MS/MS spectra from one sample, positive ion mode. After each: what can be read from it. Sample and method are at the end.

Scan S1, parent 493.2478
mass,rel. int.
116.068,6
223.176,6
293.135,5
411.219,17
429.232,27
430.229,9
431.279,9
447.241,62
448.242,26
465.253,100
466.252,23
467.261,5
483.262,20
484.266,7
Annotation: Losses from the precursor: CO to 465.253, CH2O2 to 447.241, CH2O2 + H2O to 429.232. Formula candidates: C24H37N4O5S+ 0.13. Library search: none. Elutes at 292 s.

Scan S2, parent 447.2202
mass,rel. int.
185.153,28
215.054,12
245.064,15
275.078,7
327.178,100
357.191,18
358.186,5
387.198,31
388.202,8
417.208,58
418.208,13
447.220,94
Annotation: Losses from the precursor: CH2O to 417.208, C2H4O2 to 387.198. No formula scored well. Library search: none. Elutes at 405 s.

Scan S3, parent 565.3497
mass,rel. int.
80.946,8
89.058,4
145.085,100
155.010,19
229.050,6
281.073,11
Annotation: Ion formula probably C28H54O9P+. Elutes at 481 s.
Fragment ions: m/z 145.085 C7H13O3+ | m/z 155.010 C3H8O5P+ | m/z 229.050 C13H9O4+

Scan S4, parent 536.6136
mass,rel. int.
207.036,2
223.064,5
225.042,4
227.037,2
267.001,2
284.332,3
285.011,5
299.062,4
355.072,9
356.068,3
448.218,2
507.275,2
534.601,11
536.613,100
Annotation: Likely siloxane background ion. Elutes at 508 s.

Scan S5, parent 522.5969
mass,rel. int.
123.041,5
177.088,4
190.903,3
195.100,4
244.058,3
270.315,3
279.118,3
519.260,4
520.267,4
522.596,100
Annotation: Ion formula probably C36H76N+. Elutes at 643 s.

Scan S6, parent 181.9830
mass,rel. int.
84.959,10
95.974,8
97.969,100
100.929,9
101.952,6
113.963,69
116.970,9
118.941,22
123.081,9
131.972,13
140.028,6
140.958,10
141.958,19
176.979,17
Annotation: Likely inorganic or metal-containing ion. Elutes at 751 s.

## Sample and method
Organism or sample type: Mus musculus
Mass spectrometer: maXis
This injection: time: day 10 final; material: cecal contents; genotype: TH-Cre; treatment: activating DREADD virus with C21
Repository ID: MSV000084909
